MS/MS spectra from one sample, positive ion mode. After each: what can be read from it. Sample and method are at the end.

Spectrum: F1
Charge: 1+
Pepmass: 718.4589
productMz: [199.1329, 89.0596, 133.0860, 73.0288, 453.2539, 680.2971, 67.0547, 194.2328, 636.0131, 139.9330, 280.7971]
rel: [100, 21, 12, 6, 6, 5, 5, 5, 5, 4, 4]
ann: ["C11H19O3+", "C4H9O2+", "C6H13O3+", "C3H5O2+", null, null, "C5H7+", null, null, null, null]
ID: C33H68NO15+; most likely C33H64O15 as [M+NH4]+. No structure assigned. Estimated probability 0.72. Observed at 4.4 min.

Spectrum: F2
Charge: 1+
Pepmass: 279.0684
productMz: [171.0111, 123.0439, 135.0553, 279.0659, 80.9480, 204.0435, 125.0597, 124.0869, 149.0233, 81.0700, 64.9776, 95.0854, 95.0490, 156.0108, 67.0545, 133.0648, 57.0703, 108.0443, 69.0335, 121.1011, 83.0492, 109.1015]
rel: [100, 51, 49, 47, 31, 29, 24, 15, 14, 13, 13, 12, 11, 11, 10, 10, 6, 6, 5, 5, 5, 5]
ann: ["C7H7O3S+ loss of C7H8O", "C7H7O2+ loss of C7H8O2S", null, "C14H15O4S+ (precursor)", null, null, "C7H9O2+ loss of C7H6O2S", null, "C8H5O3+ loss of C6H10OS", "C6H9+ loss of C8H6O4S", null, "C7H11+ loss of C7H4O4S", "C6H7O+ loss of C8H8O3S", null, "C5H7+", "C9H9O+ loss of C5H6O3S", "C4H9+", null, "C4H5O+", null, "C5H7O+ loss of C9H8O3S", null]
ID: [M+H]+ of C14H14O4S, probably 1-methoxy-4-(4-methoxyphenyl)sulfonylbenzene, COc1ccc(S(=O)(=O)c2ccc(OC)cc2)cc1. Class: Benzene and substituted derivatives. Estimated probability 0.73. Observed at 5.1 min.
Candidates for C14H14O4S [M+H]+, with the chance of each: 1-methoxy-4-(4-methoxyphenyl)sulfonylbenzene, COc1ccc(S(=O)(=O)c2ccc(OC)cc2)cc1, p=0.73; something else, p=0.27

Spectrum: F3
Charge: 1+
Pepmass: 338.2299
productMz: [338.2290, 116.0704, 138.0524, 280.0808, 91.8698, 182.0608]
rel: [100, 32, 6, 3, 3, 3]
ann: ["C17H33NNaO4+ (precursor)", "C5H10NO2+", "C5H9NNaO2+", null, null, null]
ID: Likely 3-hydroxy-2-(tetradecanoylamino)propanoic acid, CCCCCCCCCCCCCC(=O)NC(CO)C(=O)O or a close isomer (C17H33NO4, [M+Na]+). Class: Carboxylic acids and derivatives. This ion alone may not settle the call. Estimated probability 0.73. Observed at 6.3 min.

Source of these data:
Source given for the study: environmental samples
MS platform: Q Exactive
Method: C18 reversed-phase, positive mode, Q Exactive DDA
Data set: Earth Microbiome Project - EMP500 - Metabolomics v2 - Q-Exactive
